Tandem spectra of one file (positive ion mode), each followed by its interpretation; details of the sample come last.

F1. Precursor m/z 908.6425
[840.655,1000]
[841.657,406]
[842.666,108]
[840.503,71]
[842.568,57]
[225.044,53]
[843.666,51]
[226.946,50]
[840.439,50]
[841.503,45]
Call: Tentative composition C49H91NNaO12+. This ion alone may not settle the call. (p = 0.52). Retention 9.7 min.

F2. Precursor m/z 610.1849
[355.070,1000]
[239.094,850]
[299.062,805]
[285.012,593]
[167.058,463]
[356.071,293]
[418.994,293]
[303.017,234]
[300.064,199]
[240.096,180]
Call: Reads as siloxane background ion. (p = 0.95). Retention 9.7 min.

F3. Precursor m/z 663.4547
[495.266,1000] "C30H40O4P+ (loss of C12H24)"
[551.322,544]
[439.201,452] "C26H32O4P+"
[496.267,400]
[552.329,231]
[607.393,195] "C38H56O4P+ (loss of C4H8)"
[383.137,141]
[440.203,123]
[497.269,71]
[660.645,68]
Call: The ion is C42H64O4P+. A better scan would help confirm this. (p = 0.94). Retention 9.7 min.

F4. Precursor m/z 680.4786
[495.263,1000]
[551.327,941] "C34H48O4P+ (loss of C8H19N)"
[607.388,616] "C38H56O4P+ (loss of C4H11N)"
[552.329,308]
[496.267,301]
[663.452,282] "C42H64O4P+ (loss of NH3)"
[608.393,249]
[439.203,229] "C26H32O4P+"
[664.455,143]
[553.334,66]
Call: Tentative composition C42H67NO4P+. (p = 0.86). Retention 9.7 min.

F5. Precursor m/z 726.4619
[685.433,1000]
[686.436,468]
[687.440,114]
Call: Ranked ion formulas (unconfirmed): C35H68NO14+ (90% of fragment height). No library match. Retention 9.8 min.

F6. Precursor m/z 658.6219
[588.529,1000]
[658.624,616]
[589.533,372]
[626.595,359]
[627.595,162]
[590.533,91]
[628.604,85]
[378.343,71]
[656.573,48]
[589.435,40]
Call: Reads as inorganic or metal-containing ion. (p = 0.80). Retention 9.8 min.

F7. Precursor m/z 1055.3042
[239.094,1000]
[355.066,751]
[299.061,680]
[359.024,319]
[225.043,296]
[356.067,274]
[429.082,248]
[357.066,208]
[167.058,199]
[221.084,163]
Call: Reads as siloxane background ion. (p = 0.95). Retention 9.9 min.

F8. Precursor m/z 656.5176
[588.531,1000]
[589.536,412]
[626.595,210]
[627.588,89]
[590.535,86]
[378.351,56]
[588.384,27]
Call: Reads as inorganic or metal-containing ion. (p = 0.80). Retention 9.9 min.

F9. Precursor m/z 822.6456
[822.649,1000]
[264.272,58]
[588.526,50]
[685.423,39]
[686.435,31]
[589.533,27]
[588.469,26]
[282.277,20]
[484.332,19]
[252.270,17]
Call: Tentative composition C46H89NNaO9+. A better scan would help confirm this. Retention 10.0 min.

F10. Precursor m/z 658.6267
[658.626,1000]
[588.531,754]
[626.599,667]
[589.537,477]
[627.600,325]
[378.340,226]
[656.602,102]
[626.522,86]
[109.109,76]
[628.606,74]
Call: Reads as inorganic or metal-containing ion. (p = 0.65). Retention 10.0 min.

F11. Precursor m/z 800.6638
[264.268,1000] "C18H34N+"
[664.583,302] "C45H76O3+•"
[252.270,238] "C17H34N+"
[602.591,182] "C40H76NO2+ (loss of C6H14O7)"
[265.267,128]
[282.265,122]
[665.581,103]
[666.589,89]
[621.606,87]
[603.576,82]
Call: Tentative composition C46H90NO9+. A better scan would help confirm this. (p = 0.59). Retention 10.0 min.

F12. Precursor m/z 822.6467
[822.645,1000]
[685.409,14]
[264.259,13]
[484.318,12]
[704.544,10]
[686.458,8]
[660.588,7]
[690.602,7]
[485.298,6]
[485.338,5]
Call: Tentative composition C46H89NNaO9+. A better scan would help confirm this. Retention 10.1 min.

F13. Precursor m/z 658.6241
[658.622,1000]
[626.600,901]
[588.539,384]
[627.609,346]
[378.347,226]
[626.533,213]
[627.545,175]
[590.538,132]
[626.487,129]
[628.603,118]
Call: Reads as inorganic or metal-containing ion. A better scan would help confirm this. (p = 0.77). Retention 10.1 min.

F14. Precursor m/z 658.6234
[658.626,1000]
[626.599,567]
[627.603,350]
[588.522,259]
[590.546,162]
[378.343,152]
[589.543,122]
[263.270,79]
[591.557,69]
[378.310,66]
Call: Reads as inorganic or metal-containing ion. (p = 0.65). Retention 10.1 min.

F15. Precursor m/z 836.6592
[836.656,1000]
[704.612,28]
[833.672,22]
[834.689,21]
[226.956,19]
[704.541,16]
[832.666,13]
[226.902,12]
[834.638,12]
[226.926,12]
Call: Tentative composition C47H91NNaO9+. This ion alone may not settle the call. Retention 10.4 min.

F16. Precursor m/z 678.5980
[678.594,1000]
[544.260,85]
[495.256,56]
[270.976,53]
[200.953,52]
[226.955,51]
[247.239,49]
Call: Reads as inorganic or metal-containing ion. A better scan would help confirm this. (p = 0.75). Retention 10.4 min.

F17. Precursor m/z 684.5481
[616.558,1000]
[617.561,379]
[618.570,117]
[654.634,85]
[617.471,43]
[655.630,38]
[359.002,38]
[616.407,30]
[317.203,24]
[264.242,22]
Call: Reads as inorganic or metal-containing ion. (p = 0.80). Retention 10.5 min.

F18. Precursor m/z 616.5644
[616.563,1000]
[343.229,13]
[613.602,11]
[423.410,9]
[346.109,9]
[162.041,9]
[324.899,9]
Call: Tentative composition C40H74NO3+. A better scan would help confirm this. Retention 10.6 min.

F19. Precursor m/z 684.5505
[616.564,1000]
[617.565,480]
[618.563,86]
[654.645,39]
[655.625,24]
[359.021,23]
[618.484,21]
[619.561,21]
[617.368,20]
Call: Reads as inorganic or metal-containing ion. (p = 0.80). Retention 10.6 min.

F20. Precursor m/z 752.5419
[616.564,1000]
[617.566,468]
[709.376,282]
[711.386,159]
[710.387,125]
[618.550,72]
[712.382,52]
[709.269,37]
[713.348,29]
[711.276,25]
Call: Ranked ion formulas (unconfirmed): C39H79NO10P+ (39% of fragment height). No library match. Retention 10.6 min.

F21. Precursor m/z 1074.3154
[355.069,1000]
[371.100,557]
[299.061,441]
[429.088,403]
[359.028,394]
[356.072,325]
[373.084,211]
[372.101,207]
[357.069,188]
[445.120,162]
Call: Reads as siloxane background ion. (p = 0.95). Retention 10.7 min.

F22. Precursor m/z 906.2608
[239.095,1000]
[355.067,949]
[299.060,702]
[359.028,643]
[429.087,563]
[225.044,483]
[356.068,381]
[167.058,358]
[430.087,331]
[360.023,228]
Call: Reads as siloxane background ion. (p = 0.95). Retention 10.7 min.

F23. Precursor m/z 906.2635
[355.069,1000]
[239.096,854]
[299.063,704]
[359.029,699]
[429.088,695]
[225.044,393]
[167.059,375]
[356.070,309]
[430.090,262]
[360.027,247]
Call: Reads as siloxane background ion. (p = 0.95). Retention 10.8 min.

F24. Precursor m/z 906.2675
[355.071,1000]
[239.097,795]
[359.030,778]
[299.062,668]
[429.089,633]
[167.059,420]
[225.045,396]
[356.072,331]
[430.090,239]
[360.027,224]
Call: Reads as siloxane background ion. (p = 0.95). Retention 10.8 min.

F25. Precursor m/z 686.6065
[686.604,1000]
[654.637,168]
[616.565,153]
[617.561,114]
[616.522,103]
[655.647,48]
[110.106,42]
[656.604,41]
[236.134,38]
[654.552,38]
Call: Reads as inorganic or metal-containing ion. (p = 0.65). Retention 10.8 min.

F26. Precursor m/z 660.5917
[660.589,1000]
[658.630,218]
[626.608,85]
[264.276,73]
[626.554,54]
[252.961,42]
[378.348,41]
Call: Reads as inorganic or metal-containing ion. (p = 0.65). Retention 10.8 min.

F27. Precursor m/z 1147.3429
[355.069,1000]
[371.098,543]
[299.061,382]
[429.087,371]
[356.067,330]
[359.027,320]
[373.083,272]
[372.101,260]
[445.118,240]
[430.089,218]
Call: Reads as siloxane background ion. (p = 0.95). Retention 11.3 min.

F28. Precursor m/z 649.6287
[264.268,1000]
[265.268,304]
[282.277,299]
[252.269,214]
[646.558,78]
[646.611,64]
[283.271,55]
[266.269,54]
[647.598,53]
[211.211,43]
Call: A weak lead: Cer 42:2;O2, C42H81NO3, [M+H]+. What was isolated is the M+1 isotope of that ion. (p = 0.56). Retention 11.5 min.

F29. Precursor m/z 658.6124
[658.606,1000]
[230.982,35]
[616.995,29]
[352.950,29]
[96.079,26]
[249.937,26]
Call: Reads as inorganic or metal-containing ion. (p = 0.65). Retention 12.1 min.

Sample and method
Source given for the study: animalia
Instrument: maXis
Preparation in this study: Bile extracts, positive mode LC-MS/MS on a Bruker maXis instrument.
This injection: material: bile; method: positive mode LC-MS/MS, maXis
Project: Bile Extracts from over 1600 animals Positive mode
Tags: Bile Acids, Animals, Bile Salts
